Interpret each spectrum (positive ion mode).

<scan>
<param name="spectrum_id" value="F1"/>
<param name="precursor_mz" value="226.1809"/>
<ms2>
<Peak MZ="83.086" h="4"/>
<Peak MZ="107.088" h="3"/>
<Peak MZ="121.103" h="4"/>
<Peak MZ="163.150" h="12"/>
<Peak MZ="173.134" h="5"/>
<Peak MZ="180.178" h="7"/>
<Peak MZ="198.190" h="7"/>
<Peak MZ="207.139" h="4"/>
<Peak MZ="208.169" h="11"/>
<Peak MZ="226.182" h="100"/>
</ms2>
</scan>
Ion formula C13H24NO2+; adduct and structure open. Retention 353 s.

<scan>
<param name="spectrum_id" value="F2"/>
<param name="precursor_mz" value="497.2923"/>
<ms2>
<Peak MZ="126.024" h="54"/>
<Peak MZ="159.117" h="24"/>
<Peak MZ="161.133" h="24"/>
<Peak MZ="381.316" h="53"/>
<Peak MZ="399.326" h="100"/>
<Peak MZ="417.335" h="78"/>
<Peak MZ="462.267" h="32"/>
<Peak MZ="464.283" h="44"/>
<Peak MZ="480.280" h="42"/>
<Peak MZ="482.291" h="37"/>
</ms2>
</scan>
Best ion formula, uncertain: C27H45O6S+. A better scan would help confirm this. Retention 355 s.

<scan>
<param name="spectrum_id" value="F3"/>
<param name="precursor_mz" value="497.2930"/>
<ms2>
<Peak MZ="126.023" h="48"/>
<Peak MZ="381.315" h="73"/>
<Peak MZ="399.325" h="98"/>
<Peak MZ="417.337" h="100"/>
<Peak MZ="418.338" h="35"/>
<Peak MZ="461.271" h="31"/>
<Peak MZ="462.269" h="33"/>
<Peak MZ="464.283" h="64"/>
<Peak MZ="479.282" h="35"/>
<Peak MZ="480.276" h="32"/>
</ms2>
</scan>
Best ion formula, uncertain: C27H45O6S+. A better scan would help confirm this. Retention 356 s.

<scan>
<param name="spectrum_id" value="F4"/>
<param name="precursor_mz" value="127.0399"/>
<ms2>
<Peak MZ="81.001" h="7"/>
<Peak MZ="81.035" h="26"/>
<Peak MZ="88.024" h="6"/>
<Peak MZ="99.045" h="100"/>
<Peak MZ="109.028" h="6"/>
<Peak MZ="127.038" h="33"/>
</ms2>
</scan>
Neutral losses: CO to 99.045, CH2O2 to 81.035. By mass alone: 99.045 C5H7O2+. No confident formula. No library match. Retention 356 s.

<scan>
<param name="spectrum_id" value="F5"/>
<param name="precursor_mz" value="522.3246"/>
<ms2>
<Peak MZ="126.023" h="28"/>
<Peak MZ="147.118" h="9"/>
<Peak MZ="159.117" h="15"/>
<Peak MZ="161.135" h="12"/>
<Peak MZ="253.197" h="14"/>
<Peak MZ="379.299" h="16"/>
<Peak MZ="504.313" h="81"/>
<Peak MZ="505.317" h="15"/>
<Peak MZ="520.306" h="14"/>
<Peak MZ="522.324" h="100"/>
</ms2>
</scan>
By mass alone: 159.117 C12H15+, 147.118 C11H15+. No confident formula. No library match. Retention 357 s.

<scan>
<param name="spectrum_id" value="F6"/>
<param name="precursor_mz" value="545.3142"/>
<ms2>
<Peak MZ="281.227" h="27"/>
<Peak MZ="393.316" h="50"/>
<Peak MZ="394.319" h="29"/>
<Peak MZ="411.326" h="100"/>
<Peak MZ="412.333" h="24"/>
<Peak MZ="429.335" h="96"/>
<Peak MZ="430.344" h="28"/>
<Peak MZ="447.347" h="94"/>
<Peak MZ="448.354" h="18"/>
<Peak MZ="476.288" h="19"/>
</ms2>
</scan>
Ion formula C28H49O8S+; adduct and structure open. Retention 357 s.

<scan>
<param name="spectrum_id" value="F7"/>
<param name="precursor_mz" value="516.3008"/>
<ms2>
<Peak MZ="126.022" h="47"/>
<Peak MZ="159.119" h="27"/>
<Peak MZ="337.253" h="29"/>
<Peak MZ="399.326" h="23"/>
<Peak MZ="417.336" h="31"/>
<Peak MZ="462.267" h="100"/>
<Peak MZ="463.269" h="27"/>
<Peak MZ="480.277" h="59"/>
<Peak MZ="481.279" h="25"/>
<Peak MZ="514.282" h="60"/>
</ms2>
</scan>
Ion formula C26H46NO7S+; adduct and structure open. Retention 357 s.

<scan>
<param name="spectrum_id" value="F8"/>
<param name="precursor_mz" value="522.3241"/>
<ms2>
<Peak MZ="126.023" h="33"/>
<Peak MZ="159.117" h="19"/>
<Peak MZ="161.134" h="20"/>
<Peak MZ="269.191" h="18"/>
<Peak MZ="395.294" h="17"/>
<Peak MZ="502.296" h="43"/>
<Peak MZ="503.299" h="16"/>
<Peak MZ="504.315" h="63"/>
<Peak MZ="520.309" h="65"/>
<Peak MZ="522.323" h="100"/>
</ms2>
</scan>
Neutral losses: H2O to 504.315. By mass alone: 161.134 C12H17+. No confident formula. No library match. Retention 358 s.

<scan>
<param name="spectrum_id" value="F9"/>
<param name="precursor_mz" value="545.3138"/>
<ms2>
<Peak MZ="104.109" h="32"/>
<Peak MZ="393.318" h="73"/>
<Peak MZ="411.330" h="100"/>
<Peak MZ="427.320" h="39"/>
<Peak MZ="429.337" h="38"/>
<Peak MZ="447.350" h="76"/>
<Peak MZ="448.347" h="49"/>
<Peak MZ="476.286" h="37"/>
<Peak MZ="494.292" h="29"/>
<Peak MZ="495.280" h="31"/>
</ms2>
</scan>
Ion formula C28H49O8S+; adduct and structure open. A better scan would help confirm this. Retention 358 s.

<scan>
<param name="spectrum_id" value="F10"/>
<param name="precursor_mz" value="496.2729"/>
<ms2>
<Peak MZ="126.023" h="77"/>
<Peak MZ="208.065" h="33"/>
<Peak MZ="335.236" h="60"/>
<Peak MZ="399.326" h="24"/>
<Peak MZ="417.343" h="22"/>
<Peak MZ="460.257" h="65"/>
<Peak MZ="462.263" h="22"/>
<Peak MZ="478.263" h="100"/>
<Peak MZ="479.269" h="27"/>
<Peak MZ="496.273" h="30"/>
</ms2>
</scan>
Likely formula C26H41NO6S ([M+H]+, ion C26H42NO6S+). Retention 359 s.

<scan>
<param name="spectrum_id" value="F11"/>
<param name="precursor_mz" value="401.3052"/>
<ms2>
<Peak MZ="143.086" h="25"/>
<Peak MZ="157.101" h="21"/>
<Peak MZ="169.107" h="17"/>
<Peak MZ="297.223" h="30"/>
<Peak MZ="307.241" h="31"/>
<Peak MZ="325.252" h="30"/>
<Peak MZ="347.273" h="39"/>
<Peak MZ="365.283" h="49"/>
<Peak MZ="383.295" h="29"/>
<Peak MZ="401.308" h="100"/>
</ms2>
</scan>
Best ion formula, uncertain: C26H41O3+. Retention 360 s.

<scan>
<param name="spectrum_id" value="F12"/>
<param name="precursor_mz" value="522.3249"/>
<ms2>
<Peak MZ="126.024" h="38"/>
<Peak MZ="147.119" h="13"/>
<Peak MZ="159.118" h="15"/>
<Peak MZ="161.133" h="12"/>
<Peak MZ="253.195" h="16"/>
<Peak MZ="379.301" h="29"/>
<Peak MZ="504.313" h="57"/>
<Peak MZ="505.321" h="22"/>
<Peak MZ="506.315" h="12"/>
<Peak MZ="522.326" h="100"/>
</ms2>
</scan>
Best ion formula, uncertain: C29H48NO5S+. A better scan would help confirm this. Retention 363 s.

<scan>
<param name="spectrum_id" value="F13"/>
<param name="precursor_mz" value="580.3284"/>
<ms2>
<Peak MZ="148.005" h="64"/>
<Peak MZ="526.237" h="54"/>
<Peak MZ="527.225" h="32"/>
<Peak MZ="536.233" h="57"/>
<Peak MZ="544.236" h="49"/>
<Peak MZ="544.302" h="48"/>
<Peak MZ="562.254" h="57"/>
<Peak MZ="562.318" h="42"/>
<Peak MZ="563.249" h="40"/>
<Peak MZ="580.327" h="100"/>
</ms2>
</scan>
Best ion formula, uncertain: C29H51NNaO7S+. Retention 364 s.

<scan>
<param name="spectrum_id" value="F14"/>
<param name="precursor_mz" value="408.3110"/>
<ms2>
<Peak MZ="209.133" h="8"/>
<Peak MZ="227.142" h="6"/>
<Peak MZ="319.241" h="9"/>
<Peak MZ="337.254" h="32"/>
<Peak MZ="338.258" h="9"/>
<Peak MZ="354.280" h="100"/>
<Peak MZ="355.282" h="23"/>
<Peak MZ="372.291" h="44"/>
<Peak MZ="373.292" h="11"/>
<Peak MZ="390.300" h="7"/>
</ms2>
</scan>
Likely formula C24H41NO4 ([M+H]+, ion C24H42NO4+). A better scan would help confirm this. Confidence 0.73. Retention 372 s.
Annotated peaks: 209.133 = C16H17+; 337.254 = C24H33O+ (loss of H9NO3); 354.280 = C24H36NO+ (loss of 3 H2O); 372.291 = C24H38NO2+ (loss of 2 H2O)
Candidates for C24H41NO4 [M+H]+, with the chance of each: CC(CCC(N)=O)C1CCC2C3C(O)CC4CC(O)CCC4(C)C3CC(O)C12C: 32%; CC(CCC(=O)O)C1CCC2C3C(O)CC4CC(N)CCC4(C)C3CC(O)C12C: 4%; none of these: 64%

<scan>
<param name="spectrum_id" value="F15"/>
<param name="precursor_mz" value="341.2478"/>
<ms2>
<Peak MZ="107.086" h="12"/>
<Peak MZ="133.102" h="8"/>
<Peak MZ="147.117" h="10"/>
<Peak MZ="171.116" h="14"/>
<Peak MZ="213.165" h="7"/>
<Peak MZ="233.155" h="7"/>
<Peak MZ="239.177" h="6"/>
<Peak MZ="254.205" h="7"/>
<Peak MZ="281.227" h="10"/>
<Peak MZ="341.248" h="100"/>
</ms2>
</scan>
Best ion formula, uncertain: C23H33O2+. A better scan would help confirm this. Confidence 0.79. Retention 374 s.
Annotated peaks: 107.086 = C8H11+; 133.102 = C10H13+; 147.117 = C11H15+; 213.165 = C16H21+; 233.155 = C15H21O2+; 254.205 = C19H26+•; 281.227 = C21H29+ (loss of C2H4O2); 341.248 = precursor

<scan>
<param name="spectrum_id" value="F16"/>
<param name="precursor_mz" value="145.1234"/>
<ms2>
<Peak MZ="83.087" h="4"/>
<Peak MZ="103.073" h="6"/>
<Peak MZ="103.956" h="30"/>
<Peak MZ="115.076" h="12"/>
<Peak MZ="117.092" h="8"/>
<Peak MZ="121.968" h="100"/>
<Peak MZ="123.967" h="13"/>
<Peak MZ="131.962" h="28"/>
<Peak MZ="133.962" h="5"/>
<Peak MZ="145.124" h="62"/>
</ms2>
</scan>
Likely formula C8H16O2 ([M+H]+, ion C8H17O2+). Some main peaks are unassigned, so the spectrum may be mixed. Retention 375 s.

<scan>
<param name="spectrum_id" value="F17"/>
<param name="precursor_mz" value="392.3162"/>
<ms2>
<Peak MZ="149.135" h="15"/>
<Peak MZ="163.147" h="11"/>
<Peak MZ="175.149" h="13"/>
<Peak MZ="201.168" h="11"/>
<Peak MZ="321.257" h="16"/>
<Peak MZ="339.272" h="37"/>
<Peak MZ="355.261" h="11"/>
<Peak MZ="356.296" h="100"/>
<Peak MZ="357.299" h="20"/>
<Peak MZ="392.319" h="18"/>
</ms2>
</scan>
Ion formula C24H42NO3+; adduct and structure open. A better scan would help confirm this. Confidence 0.93. Retention 376 s.
Annotated peaks: 175.149 = C13H19+; 339.272 = C24H35O+ (loss of 2 H2O + NH3); 356.296 = C24H38NO+ (loss of 2 H2O); 392.319 = precursor
Candidates for C24H41NO3 [M+H]+, with the chance of each: CC(CCC(N)=O)C1CCC2C3CCC4CC(O)CCC4(C)C3CC(O)C12C: 13%; CC(CCC(N)=O)C1CCC2C3C(O)CC4CC(O)CCC4(C)C3CCC12C: 11%; CC(CCC(=O)NO)C1CCC2C3CCC4CC(O)CCC4(C)C3CCC12C: 7%; CC(CCC(=O)O)C1CCC2C3CCC4CC(N)CCC4(C)C3CC(O)C12C: 3%; none of these: 66%

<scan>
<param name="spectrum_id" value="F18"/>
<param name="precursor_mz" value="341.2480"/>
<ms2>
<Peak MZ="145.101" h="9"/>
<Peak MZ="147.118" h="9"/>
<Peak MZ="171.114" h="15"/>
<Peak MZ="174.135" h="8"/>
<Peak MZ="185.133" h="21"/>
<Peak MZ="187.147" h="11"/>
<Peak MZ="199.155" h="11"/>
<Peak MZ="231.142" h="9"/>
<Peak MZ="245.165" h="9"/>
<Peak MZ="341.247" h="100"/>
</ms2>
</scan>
By mass alone: 147.118 C11H15+. No confident formula. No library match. Retention 376 s.

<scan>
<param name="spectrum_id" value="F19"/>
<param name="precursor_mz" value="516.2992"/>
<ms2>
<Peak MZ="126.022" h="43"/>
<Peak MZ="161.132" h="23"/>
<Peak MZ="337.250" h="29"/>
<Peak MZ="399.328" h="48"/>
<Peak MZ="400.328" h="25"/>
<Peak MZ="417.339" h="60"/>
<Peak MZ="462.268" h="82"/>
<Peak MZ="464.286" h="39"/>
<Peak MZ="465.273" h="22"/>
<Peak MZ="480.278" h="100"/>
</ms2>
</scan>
Likely formula C26H45NO7S ([M+H]+, ion C26H46NO7S+). Retention 376 s.

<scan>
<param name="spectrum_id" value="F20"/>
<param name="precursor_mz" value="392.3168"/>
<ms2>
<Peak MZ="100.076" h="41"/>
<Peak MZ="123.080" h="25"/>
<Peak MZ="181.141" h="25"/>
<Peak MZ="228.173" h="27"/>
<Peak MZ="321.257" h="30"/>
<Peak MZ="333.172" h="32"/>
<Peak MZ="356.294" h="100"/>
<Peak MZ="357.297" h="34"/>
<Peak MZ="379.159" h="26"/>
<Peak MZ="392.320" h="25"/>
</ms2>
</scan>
Best ion formula, uncertain: C24H42NO3+. Some main peaks are unassigned, so the spectrum may be mixed. Retention 378 s.

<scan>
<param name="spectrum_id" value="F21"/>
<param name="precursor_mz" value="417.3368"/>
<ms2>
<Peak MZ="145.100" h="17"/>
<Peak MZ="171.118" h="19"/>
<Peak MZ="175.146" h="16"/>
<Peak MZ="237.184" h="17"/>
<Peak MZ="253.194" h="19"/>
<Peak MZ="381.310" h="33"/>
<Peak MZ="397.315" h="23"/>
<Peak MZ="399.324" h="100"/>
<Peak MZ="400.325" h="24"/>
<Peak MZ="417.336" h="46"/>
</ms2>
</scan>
Ion formula C27H45O3+; adduct and structure open. Retention 378 s.

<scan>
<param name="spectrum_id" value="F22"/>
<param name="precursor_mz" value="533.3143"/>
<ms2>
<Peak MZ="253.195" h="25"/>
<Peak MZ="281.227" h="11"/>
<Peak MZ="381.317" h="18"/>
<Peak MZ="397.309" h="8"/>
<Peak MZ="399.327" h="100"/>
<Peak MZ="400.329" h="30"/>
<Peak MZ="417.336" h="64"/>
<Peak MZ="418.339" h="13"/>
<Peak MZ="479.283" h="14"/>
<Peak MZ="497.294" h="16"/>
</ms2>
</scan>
Best ion formula, uncertain: C27H49O8S+. This spectrum alone may not be enough to confirm it. Retention 379 s.

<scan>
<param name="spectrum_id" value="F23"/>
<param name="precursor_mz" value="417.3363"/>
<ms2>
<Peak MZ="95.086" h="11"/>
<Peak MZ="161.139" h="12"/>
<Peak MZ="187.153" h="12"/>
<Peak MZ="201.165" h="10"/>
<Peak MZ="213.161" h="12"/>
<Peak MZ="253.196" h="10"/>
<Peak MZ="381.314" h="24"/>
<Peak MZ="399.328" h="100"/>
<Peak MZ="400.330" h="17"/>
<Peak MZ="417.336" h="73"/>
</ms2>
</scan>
Neutral losses: H2O to 399.328. Tentative formulas, best first: C27H45O3+, score 0.89. Under C27H45O3+: assigned ions: 399.328 C27H43O2+, 201.165 C15H21+, 95.086 C7H11+. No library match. Retention 380 s.

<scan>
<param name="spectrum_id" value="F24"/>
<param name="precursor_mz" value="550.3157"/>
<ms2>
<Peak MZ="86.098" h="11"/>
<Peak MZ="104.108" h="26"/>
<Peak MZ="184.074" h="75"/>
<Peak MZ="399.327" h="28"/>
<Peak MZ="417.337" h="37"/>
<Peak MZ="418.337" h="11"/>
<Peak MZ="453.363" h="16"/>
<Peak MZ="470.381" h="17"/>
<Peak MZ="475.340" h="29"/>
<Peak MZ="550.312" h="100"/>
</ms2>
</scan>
By mass alone: 104.108 C5H14NO+. No confident formula. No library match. Retention 380 s.

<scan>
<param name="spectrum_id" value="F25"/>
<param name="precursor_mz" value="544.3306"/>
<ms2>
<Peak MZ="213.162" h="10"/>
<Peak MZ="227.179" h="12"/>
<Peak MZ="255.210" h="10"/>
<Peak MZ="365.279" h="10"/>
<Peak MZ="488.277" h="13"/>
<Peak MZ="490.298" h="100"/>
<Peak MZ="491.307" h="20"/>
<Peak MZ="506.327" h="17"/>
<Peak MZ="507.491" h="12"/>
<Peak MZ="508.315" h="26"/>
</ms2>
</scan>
Likely formula C28H49NO7S ([M+H]+, ion C28H50NO7S+). Confidence 0.76. Retention 380 s.
Annotated peaks: 491.307 = C25H47O7S+ (loss of C3H3N); 508.315 = C28H46NO5S+ (loss of 2 H2O)
Candidates for C28H49NO7S [M+H]+, with the chance of each: CCC1C(O)C2C3CCC(C(C)CCC(=O)NCCS(=O)(=O)O)C3(C)CC(O)C2C2(C)CCC(O)CC12: 22%; CC(CC(C)C1CCC2C3C(O)C(C)C4CC(O)CCC4(C)C3CC(O)C12C)C(=O)NCCS(=O)(=O)O: 8%; CC(CCCCC(=O)NCCS(=O)(=O)O)C1CCC2C3C(O)CC4CC(O)CCC4(C)C3CC(O)C12C (in silico): 4%; CC(CCCC(=O)NC(CO)CS(=O)(=O)O)C1CCC2C3C(O)CC4CC(O)CCC4(C)C3CCC12C: 3%; none of these: 63%

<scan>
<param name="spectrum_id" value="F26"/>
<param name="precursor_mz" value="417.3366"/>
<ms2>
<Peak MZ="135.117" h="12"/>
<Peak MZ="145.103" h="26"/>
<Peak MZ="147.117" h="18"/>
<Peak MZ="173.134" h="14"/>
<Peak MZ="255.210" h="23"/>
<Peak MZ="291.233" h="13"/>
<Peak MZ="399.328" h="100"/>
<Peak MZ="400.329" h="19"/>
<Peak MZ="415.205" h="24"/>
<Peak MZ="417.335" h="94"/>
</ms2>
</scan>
Neutral losses: H2O to 399.328. Tentative formulas, best first: C27H45O3+, score 0.91. Under C27H45O3+: assigned ions: 399.328 C27H43O2+, 291.233 C19H31O2+, 173.134 C13H17+, 145.103 C11H13+. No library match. Retention 381 s.

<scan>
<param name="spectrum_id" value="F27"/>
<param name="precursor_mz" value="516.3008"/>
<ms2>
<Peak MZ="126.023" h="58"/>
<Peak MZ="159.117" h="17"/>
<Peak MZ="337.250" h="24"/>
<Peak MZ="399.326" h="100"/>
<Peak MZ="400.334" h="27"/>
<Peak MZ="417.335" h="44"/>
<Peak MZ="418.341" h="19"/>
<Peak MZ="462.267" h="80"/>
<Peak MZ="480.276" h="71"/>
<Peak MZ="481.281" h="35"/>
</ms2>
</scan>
Ion formula C26H46NO7S+; adduct and structure open. Retention 381 s.

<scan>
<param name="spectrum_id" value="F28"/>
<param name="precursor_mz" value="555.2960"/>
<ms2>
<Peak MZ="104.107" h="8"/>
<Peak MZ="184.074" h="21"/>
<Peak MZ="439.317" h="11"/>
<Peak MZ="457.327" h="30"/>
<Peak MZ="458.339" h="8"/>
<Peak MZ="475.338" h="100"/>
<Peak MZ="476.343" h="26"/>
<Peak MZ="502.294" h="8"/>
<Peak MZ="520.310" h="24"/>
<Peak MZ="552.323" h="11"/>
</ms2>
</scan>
Ion formula C27H48NaO8S+; adduct and structure open. A better scan would help confirm this. Retention 382 s.

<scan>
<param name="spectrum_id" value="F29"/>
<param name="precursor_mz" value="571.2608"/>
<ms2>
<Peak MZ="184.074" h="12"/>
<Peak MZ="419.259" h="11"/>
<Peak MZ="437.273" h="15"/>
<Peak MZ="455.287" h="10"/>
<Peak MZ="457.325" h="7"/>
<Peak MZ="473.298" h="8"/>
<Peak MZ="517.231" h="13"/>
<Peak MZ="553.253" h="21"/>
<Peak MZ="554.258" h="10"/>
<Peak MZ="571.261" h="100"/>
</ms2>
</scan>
Neutral losses: H2O to 553.253, 3 H2O to 517.231. No confident formula. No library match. Retention 382 s.

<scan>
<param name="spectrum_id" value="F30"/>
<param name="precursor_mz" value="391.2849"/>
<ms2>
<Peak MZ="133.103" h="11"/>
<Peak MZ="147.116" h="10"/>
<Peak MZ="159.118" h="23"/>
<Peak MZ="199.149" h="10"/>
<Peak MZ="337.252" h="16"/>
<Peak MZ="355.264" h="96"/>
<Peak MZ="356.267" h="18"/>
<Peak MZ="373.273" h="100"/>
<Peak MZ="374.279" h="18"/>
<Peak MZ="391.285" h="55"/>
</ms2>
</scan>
Ion formula C24H39O4+; adduct and structure open. A better scan would help confirm this. Retention 384 s.

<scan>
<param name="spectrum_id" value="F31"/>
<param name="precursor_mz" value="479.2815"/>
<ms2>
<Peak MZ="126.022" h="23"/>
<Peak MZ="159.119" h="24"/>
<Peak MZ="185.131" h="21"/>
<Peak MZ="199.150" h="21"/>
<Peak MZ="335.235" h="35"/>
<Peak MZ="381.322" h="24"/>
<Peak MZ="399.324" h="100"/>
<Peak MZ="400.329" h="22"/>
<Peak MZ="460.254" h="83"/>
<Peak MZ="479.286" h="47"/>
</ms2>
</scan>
Best ion formula, uncertain: C27H43O5S+. A better scan would help confirm this. Retention 385 s.

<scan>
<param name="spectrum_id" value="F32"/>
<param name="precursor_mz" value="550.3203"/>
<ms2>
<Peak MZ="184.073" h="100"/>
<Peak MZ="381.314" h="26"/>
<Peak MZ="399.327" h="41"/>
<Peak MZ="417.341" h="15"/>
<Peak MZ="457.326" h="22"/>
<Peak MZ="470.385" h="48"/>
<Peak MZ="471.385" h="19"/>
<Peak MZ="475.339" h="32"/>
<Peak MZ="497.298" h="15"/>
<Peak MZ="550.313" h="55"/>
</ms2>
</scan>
No confident formula. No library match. Retention 385 s.

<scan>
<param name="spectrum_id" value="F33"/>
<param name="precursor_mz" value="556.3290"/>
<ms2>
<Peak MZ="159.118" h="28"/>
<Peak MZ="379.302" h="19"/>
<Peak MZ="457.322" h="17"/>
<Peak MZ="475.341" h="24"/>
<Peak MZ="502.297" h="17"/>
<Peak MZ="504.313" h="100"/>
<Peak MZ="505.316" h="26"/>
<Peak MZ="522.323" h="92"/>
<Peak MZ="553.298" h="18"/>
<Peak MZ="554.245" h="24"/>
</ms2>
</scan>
Best ion formula, uncertain: C29H50NO7S+. A better scan would help confirm this. Retention 387 s.

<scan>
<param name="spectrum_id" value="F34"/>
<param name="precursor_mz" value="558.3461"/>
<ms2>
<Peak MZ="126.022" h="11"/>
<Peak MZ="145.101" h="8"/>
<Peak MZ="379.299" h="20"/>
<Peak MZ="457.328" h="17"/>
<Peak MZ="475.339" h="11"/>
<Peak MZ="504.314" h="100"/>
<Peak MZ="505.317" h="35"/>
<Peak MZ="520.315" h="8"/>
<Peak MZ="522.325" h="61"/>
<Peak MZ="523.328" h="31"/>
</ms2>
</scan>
Best ion formula, uncertain: C29H52NO7S+. A better scan would help confirm this. Retention 388 s.

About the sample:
Sample origin: Mus musculus
Mass spectrometer: maXis 4G
Preparation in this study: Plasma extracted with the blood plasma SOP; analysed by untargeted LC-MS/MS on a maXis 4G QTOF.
Group: germ-free mouse
Project: Nobel twin study blood plasma
